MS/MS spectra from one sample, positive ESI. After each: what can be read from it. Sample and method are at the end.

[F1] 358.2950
81.071=100 (C6H9+),67.055=82 (C5H7+),95.086=77 (C7H11+),109.102=69 (C8H13+),93.070=62 (C7H9+),133.101=58 (C10H13+),69.071=54 (C5H9+),107.086=49 (C8H11+),119.086=48 (C9H11+),105.070=46 (C8H9+)
135.117=29 (C10H15+),85.065=28 (C5H9O+),91.055=26 (C7H7+),55.055=25 (C4H7+),120.089=23,121.101=23 (C9H13+),96.090=23,82.074=21,122.105=21,79.055=21 (C6H7+)
148.120=20,149.132=20 (C11H17+),146.104=18,83.086=17 (C6H11+),136.120=17,110.105=15,145.102=15 (C11H13+),150.136=15,216.184=15,85.029=14 (C4H5O2+)
134.104=14,162.136=13,202.167=12,262.188=12,94.074=12,147.116=12 (C11H15+)
What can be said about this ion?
Tentative composition C20H40NO4+. A better scan would help confirm this. It comes off at 5.6 min.

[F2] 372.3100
355.263=100,81.071=19 (C6H9+),119.086=16 (C9H11+),93.071=15 (C7H9+),105.070=15 (C8H9+),145.102=15 (C11H13+),107.086=15 (C8H11+),95.086=13 (C7H11+),133.102=12 (C10H13+),67.055=12 (C5H7+)
159.117=11 (C12H15+),79.055=9 (C6H7+),55.055=9 (C4H7+),199.149=9 (C15H19+),91.055=9 (C7H7+),131.086=8 (C10H11+),137.046=8,227.180=7,171.117=5 (C13H15+),121.102=5 (C9H13+)
69.071=5 (C5H9+),313.096=5,213.164=5,239.179=4,157.102=4 (C12H13+),185.133=4 (C14H17+),143.085=4 (C11H11+),245.154=4,355.308=3,161.133=3
254.203=3,147.117=3
What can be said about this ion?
Tentative composition C21H42NO4+. A better scan would help confirm this. It comes off at 5.6 min.

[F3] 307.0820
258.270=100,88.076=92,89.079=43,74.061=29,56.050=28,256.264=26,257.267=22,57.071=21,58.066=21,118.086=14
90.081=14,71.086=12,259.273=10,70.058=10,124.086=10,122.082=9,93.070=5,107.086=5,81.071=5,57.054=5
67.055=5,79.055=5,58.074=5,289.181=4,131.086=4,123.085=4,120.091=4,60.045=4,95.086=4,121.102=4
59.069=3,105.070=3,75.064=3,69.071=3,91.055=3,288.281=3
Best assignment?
Tentative composition C15H15O7+. This spectrum alone may not be enough to confirm it. It comes off at 5.6 min.

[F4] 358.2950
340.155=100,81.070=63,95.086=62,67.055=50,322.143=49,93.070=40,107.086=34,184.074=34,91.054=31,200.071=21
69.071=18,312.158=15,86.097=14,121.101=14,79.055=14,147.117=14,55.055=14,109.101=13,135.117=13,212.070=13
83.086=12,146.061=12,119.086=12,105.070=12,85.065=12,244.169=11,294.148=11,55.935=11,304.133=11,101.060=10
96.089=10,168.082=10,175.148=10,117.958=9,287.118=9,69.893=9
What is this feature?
By mass alone: 135.117 C10H15+, 121.101 C9H13+, 119.086 C9H11+, 109.101 C8H13+, 107.086 C8H11+, 105.070 C8H9+, 95.086 C7H11+, 93.070 C7H9+, 91.054 C7H7+, 86.097 C5H12N+, 83.086 C6H11+, 81.070 C6H9+, 79.055 C6H7+, 69.071 C5H9+, 67.055 C5H7+, 55.055 C4H7+. Possible markers: 91.054 (benzyl or tropylium). It comes off at 5.6 min.

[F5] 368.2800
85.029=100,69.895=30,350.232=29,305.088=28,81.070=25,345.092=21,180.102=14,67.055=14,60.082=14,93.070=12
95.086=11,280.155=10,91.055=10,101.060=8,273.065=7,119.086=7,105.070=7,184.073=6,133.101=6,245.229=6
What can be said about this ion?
Formula candidates: C21H38NO4+ (score 0.14, explains 66%). By mass alone: 133.101 C10H13+, 119.086 C9H11+, 105.070 C8H9+, 95.086 C7H11+, 93.070 C7H9+, 91.055 C7H7+, 85.029 C4H5O2+, 81.070 C6H9+, 67.055 C5H7+, 60.082 C3H10N+. Possible markers: 85.029 (the acylcarnitine marker). It comes off at 5.6 min.

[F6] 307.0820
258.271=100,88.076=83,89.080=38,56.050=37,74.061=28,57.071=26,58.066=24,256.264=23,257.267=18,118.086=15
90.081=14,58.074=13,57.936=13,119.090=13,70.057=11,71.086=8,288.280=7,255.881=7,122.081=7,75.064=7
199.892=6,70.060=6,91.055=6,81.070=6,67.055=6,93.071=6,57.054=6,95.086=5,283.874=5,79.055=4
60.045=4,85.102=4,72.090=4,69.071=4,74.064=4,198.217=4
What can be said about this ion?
Tentative composition C16H11N4O3+. This spectrum alone may not be enough to confirm it. It comes off at 5.6 min.

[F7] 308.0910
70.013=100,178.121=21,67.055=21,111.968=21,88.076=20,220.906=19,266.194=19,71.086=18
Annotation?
By mass alone: 88.076 C4H10NO+, 71.086 C5H11+, 67.055 C5H7+. It comes off at 5.6 min.

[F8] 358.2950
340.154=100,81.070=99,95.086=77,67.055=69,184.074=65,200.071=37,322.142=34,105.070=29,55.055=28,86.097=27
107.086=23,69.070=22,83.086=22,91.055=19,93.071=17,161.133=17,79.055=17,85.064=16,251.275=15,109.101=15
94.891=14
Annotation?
By mass alone: 107.086 C8H11+, 105.070 C8H9+, 95.086 C7H11+, 93.071 C7H9+, 91.055 C7H7+, 86.097 C5H12N+, 83.086 C6H11+, 81.070 C6H9+, 79.055 C6H7+, 69.070 C5H9+, 67.055 C5H7+, 55.055 C4H7+. Possible markers: 91.055 (benzyl or tropylium). It comes off at 5.6 min.

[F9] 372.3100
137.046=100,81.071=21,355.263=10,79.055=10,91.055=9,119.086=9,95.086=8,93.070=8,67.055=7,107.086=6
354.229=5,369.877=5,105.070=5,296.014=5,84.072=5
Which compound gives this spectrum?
Composition C21H42NO4+; not identified further. A better scan would help confirm this. It comes off at 5.6 min.

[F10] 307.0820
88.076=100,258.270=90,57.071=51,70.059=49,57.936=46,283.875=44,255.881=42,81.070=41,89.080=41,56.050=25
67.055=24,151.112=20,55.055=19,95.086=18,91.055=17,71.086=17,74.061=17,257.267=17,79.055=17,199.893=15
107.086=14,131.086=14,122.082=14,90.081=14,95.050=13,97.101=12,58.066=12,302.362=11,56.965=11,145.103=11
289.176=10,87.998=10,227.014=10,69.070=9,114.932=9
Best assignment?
By mass alone: 145.103 C11H13+, 131.086 C10H11+, 122.082 C4H12NO3+, 107.086 C8H11+, 97.101 C7H13+, 95.086 C7H11+, 91.055 C7H7+, 88.076 C4H10NO+, 81.070 C6H9+, 79.055 C6H7+, 74.061 C3H8NO+, 71.086 C5H11+, 69.070 C5H9+, 67.055 C5H7+, 58.066 C3H8N+, 57.071 C4H9+, 56.050 C3H6N+, 55.055 C4H7+. Possible markers: 91.055 (benzyl or tropylium). It comes off at 5.6 min.

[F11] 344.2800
291.195=100,273.185=62,309.206=60,93.070=53 (C7H9+),67.055=50 (C5H7+),95.086=49 (C7H11+),81.071=44 (C6H9+),121.101=40 (C9H13+),107.086=37 (C8H11+),153.091=35 (C9H13O2+)
79.055=35 (C6H7+),91.055=31 (C7H7+),263.201=30 (C17H27O2+ (C2H11NO2 lost)),135.117=30 (C10H15+),85.029=25 (C4H5O2+),105.071=24 (C8H9+),131.086=20 (C10H11+),109.102=20 (C8H13+),125.096=20 (C8H13O+),119.086=18 (C9H11+)
133.101=16 (C10H13+),69.071=16 (C5H9+),55.055=15 (C4H7+),255.174=15,175.112=14 (C12H15O+),161.097=14 (C11H13O+),55.019=14 (C3H3O+),344.280=13 (C19H38NO4+ (precursor)),117.070=12 (C9H9+),147.117=12 (C11H15+)
139.075=11 (C8H11O2+),159.117=11 (C12H15+),245.189=10 (C17H25O+ (C2H13NO3 lost)),83.086=10 (C6H11+),145.101=10 (C11H13+),135.081=10 (C9H11O+)
Identity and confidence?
Composition C19H38NO4+; not identified further. A better scan would help confirm this. It comes off at 5.7 min.

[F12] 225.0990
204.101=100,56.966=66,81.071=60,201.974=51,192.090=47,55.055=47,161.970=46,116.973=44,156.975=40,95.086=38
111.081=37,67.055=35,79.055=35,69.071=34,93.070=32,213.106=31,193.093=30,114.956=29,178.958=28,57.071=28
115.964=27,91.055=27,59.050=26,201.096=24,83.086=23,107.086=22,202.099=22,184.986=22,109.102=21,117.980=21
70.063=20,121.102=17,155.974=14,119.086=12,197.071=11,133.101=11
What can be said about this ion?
By mass alone: 121.102 C9H13+, 119.086 C9H11+, 109.102 C8H13+, 107.086 C8H11+, 95.086 C7H11+, 93.070 C7H9+, 91.055 C7H7+, 83.086 C6H11+, 81.071 C6H9+, 79.055 C6H7+, 69.071 C5H9+, 67.055 C5H7+, 59.050 C3H7O+, 57.071 C4H9+, 55.055 C4H7+. Possible markers: 91.055 (benzyl or tropylium). It comes off at 5.7 min.

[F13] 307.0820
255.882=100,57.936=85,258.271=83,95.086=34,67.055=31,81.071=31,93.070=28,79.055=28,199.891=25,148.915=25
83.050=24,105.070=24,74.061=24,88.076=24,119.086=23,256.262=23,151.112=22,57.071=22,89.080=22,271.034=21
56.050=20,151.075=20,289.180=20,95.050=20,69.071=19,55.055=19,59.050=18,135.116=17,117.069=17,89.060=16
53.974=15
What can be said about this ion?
By mass alone: 119.086 C9H11+, 105.070 C8H9+, 95.086 C7H11+, 93.070 C7H9+, 89.060 C4H9O2+, 88.076 C4H10NO+, 81.071 C6H9+, 79.055 C6H7+, 74.061 C3H8NO+, 69.071 C5H9+, 67.055 C5H7+, 59.050 C3H7O+, 57.071 C4H9+, 56.050 C3H6N+, 55.055 C4H7+. Possible markers: 89.060 (polyethylene glycol unit). It comes off at 5.7 min.

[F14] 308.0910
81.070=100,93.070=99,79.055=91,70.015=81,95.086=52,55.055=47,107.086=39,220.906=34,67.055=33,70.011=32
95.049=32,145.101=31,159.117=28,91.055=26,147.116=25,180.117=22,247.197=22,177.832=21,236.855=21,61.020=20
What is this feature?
By mass alone: 107.086 C8H11+, 95.086 C7H11+, 93.070 C7H9+, 91.055 C7H7+, 81.070 C6H9+, 79.055 C6H7+, 67.055 C5H7+, 55.055 C4H7+. Possible markers: 91.055 (benzyl or tropylium). It comes off at 5.7 min.

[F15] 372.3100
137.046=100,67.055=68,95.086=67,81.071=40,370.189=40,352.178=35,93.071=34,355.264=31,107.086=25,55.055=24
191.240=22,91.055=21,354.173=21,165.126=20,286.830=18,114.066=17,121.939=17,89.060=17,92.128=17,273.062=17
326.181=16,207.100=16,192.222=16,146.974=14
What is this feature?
Composition C21H42NO4+; not identified further. It comes off at 5.7 min.

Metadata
Source: Papio
Acquired on: Q Exactive
Preparation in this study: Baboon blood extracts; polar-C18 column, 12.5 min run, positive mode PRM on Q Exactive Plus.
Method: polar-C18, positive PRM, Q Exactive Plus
Material: blood
Project: Massive UTEP BB Pos PRM 04192019
